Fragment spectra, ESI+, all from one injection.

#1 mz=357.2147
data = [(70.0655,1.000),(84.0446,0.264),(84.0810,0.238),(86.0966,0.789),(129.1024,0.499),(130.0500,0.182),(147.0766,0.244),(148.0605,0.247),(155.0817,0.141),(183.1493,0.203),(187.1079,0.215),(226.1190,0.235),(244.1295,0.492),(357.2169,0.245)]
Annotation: Tentatively Ile-Pro-Gln, CCC(C)C(N)C(=O)N1CCCC1C(=O)NC(CCC(N)=O)C(=O)O or a related isomer (C16H28N4O5, [M+H]+). Observed at 41 s.
Chance of each structure for C16H28N4O5 [M+H]+: Leu-Pro-Gln, CC(C)CC(N)C(=O)N1CCCC1C(=O)NC(CCC(N)=O)C(=O)O, p=0.15 | Ile-Pro-Gln, CCC(C)C(N)C(=O)N1CCCC1C(=O)NC(CCC(N)=O)C(=O)O, p=0.12 | other, p=0.73
Peak assignments: m/z 70.0655 C4H8N+ | m/z 84.0446 C4H6NO+ | m/z 84.0810 C5H10N+ | m/z 86.0966 C5H12N+ | m/z 129.1024 C6H13N2O+ | m/z 130.0500 C5H8NO3+ | m/z 147.0766 C5H11N2O3+ | m/z 148.0605 C5H10NO4+ | m/z 155.0817 C7H11N2O2+ | m/z 183.1493 C10H19N2O+ (C6H10N2O4 lost) | m/z 187.1079 C8H15N2O3+ (C8H14N2O2 lost) | m/z 226.1190 C10H16N3O3+ (C6H13NO2 lost) | m/z 244.1295 C10H18N3O4+ (C6H11NO lost) | m/z 357.2169 C16H29N4O5+ precursor

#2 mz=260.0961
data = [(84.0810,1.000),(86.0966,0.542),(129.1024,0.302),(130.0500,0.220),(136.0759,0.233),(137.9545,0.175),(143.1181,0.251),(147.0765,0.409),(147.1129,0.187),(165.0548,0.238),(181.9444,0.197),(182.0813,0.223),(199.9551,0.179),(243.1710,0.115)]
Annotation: Low-mass fragments fit 136.0759 C8H10NO+, 130.0500 C5H8NO3+, 86.0966 C5H12N+, 84.0810 C5H10N+. Observed at 43 s.

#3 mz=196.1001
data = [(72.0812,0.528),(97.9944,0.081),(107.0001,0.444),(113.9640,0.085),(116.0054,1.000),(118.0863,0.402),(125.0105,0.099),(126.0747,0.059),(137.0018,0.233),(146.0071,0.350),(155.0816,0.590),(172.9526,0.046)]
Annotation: Low-mass fragments fit 118.0863 C5H12NO2+, 72.0812 C4H10N+. Observed at 44 s.

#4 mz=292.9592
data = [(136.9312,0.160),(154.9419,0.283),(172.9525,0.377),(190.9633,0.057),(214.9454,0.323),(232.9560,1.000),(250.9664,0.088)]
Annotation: Likely inorganic or metal-containing ion. Observed at 45 s.

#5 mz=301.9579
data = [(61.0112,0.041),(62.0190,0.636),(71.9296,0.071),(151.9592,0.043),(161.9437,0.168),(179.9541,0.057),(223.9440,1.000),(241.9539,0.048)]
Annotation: Likely inorganic or metal-containing ion. Observed at 49 s.

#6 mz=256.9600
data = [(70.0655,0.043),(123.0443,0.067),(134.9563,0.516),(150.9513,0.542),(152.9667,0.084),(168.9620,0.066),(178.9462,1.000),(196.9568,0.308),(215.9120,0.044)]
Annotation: Likely inorganic or metal-containing ion. Observed at 50 s.

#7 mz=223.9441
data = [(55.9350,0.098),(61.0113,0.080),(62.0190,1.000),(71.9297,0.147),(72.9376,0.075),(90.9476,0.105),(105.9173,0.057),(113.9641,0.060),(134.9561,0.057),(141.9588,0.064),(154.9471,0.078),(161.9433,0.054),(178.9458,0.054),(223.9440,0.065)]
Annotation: Likely inorganic or metal-containing ion. Observed at 50 s.

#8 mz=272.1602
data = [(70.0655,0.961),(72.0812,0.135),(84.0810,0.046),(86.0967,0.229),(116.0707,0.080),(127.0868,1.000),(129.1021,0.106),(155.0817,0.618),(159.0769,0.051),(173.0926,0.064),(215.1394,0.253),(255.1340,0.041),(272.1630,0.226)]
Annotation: Tentatively Gly-Pro-Val, CC(C)C(NC(=O)C1CCCN1C(=O)CN)C(=O)O or a related isomer (C12H21N3O4, [M+H]+). Observed at 62 s.
Chance of each structure for C12H21N3O4 [M+H]+: Gly-Pro-Val, CC(C)C(NC(=O)C1CCCN1C(=O)CN)C(=O)O, p=0.57 | other, p=0.43
Peak assignments: m/z 70.0655 C4H8N+ | m/z 72.0812 C4H10N+ | m/z 84.0810 C5H10N+ (C7H12N2O4 lost) | m/z 86.0967 C5H12N+ (C7H10N2O4 lost) | m/z 116.0707 C5H10NO2+ (C7H12N2O2 lost) | m/z 127.0868 C6H11N2O+ (C6H11NO3 lost) | m/z 129.1021 C6H13N2O+ (C6H9NO3 lost) | m/z 155.0817 C7H11N2O2+ (C5H11NO2 lost) | m/z 159.0769 C6H11N2O3+ (C6H11NO lost) | m/z 173.0926 C7H13N2O3+ (C5H9NO lost) | m/z 215.1394 C10H19N2O3+ (C2H3NO lost) | m/z 255.1340 C12H19N2O4+ (NH3 lost) | m/z 272.1630 C12H22N3O4+ precursor

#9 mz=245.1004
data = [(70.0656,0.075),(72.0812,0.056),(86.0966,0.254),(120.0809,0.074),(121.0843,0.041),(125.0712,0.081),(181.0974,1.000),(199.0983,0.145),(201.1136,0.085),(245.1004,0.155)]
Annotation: Low-mass fragments fit 125.0712 C6H9N2O+, 120.0809 C8H10N+, 86.0966 C5H12N+, 72.0812 C4H10N+, 70.0656 C4H8N+. Observed at 66 s.

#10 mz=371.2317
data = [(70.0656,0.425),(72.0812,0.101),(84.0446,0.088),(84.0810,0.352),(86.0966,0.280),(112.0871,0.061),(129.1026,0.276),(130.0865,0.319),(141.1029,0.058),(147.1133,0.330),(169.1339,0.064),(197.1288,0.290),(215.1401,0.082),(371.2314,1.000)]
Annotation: Low-mass fragments fit 169.1339 C9H17N2O+, 147.1133 C6H15N2O2+, 141.1029 C7H13N2O+, 130.0865 C6H12NO2+, 129.1026 C6H13N2O+, 112.0871 C5H10N3+, 86.0966 C5H12N+, 84.0810 C5H10N+, 84.0446 C4H6NO+, 72.0812 C4H10N+, 70.0656 C4H8N+. Observed at 71 s.

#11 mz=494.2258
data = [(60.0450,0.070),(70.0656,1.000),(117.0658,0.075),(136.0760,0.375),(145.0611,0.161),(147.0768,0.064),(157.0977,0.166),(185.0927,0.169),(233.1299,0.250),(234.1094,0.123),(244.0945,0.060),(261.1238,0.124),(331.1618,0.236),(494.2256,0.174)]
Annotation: Likely CC(NC(=O)CNC(=O)C(CO)NC(=O)C1CCCN1C(=O)C(N)Cc1ccc(O)cc1)C(=O)O or a close isomer (C22H31N5O8, [M+H]+). Observed at 81 s.
Chance of each structure for C22H31N5O8 [M+H]+: CC(NC(=O)CNC(=O)C(CO)NC(=O)C1CCCN1C(=O)C(N)Cc1ccc(O)cc1)C(=O)O, p=0.74 | other, p=0.26
Peak assignments: m/z 60.0450 C2H6NO+ | m/z 70.0656 C4H8N+ | m/z 117.0658 C4H9N2O2+ | m/z 136.0760 C8H10NO+ | m/z 145.0611 C5H9N2O3+ | m/z 147.0768 C5H11N2O3+ | m/z 157.0977 C7H13N2O2+ | m/z 185.0927 C8H13N2O3+ | m/z 234.1094 C8H16N3O5+ | m/z 261.1238 C14H17N2O3+ | m/z 331.1618 C13H23N4O6+ (C9H9NO2 lost) | m/z 494.2256 C22H32N5O8+ precursor

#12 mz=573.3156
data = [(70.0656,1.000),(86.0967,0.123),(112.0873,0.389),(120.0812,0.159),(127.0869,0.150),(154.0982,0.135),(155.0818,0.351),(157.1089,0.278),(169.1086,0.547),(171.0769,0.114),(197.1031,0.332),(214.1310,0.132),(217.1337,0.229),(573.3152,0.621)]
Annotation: Tentatively NC(N)=NCCCC(N)C(=O)NCC(=O)N1CCCC1C(=O)NC(Cc1ccccc1)C(=O)N1CCCC1C(=O)O or a related isomer (C27H40N8O6, [M+H]+). Observed at 192 s.
Chance of each structure for C27H40N8O6 [M+H]+: NC(N)=NCCCC(N)C(=O)NCC(=O)N1CCCC1C(=O)NC(Cc1ccccc1)C(=O)N1CCCC1C(=O)O, p=0.42 | other, p=0.58
Peak assignments: m/z 70.0656 C4H8N+ | m/z 86.0967 C5H12N+ | m/z 112.0873 C5H10N3+ | m/z 120.0812 C8H10N+ | m/z 127.0869 C6H11N2O+ | m/z 154.0982 C7H12N3O+ | m/z 155.0818 C7H11N2O2+ | m/z 157.1089 C6H13N4O+ | m/z 169.1086 C7H13N4O+ | m/z 171.0769 C7H11N2O3+ | m/z 214.1310 C8H16N5O2+ | m/z 217.1337 C13H17N2O+ | m/z 573.3152 C27H41N8O6+ precursor

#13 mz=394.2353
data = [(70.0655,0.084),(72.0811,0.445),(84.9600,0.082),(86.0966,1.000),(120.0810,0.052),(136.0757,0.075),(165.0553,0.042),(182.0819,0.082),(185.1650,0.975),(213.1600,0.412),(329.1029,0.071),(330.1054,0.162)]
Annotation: Tentatively Leu-Val-Tyr, CC(C)CC(N)C(=O)NC(C(=O)NC(Cc1ccc(O)cc1)C(=O)O)C(C)C or a related isomer (C20H31N3O5, [M+H]+). Class: Polypeptides. Observed at 198 s.
Chance of each structure for C20H31N3O5 [M+H]+: Leu-Val-Tyr, CC(C)CC(N)C(=O)NC(C(=O)NC(Cc1ccc(O)cc1)C(=O)O)C(C)C, p=0.41 | Ile-Val-Tyr, CCC(C)C(N)C(=O)NC(C(=O)NC(Cc1ccc(O)cc1)C(=O)O)C(C)C, p=0.12 | other, p=0.47
Peak assignments: m/z 70.0655 C4H8N+ | m/z 72.0811 C4H10N+ | m/z 86.0966 C5H12N+ | m/z 120.0810 C8H10N+ | m/z 136.0757 C8H10NO+ | m/z 165.0553 C9H9O3+ | m/z 182.0819 C9H12NO3+ | m/z 185.1650 C10H21N2O+ | m/z 213.1600 C11H21N2O2+ (C9H11NO3 lost)

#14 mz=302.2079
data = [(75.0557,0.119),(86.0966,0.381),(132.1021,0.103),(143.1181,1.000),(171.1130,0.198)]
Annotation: Tentatively Gly-Leu-Ile, CCC(C)C(NC(=O)C(CC(C)C)NC(=O)CN)C(=O)O or a related isomer (C14H27N3O4, [M+H]+). Observed at 218 s.
Chance of each structure for C14H27N3O4 [M+H]+: Gly-Ile-Ile, CCC(C)C(NC(=O)C(NC(=O)CN)C(C)CC)C(=O)O, p=0.17 | Gly-Leu-Ile, CCC(C)C(NC(=O)C(CC(C)C)NC(=O)CN)C(=O)O, p=0.05 | Gly-Ile-Leu, CCC(C)C(NC(=O)CN)C(=O)NC(CC(C)C)C(=O)O, p=0.04 | other, p=0.74
Peak assignments: m/z 75.0557 C2H7N2O+ | m/z 86.0966 C5H12N+ | m/z 132.1021 C6H14NO2+ (C8H14N2O2 lost) | m/z 143.1181 C7H15N2O+ (C7H13NO3 lost) | m/z 171.1130 C8H15N2O2+ (C6H13NO2 lost)

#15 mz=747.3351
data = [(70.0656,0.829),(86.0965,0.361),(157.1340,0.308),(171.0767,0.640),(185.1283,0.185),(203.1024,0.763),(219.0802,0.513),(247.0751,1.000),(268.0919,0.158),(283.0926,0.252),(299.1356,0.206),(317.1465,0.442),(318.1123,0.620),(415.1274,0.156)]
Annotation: Low-mass fragments fit 171.0767 C7H11N2O3+, 157.1340 C8H17N2O+, 86.0965 C5H12N+, 70.0656 C4H8N+. Observed at 242 s.

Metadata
Sample origin: Roseburia hominis
Mass spectrometer: Q Exactive
Preparation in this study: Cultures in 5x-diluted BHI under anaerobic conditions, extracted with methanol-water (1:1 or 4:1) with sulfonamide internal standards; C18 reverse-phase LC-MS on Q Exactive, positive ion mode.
Extract: methanol-water (4:1)
Setting: anaerobic culture
Medium: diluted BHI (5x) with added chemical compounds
Time: 120 h
Method: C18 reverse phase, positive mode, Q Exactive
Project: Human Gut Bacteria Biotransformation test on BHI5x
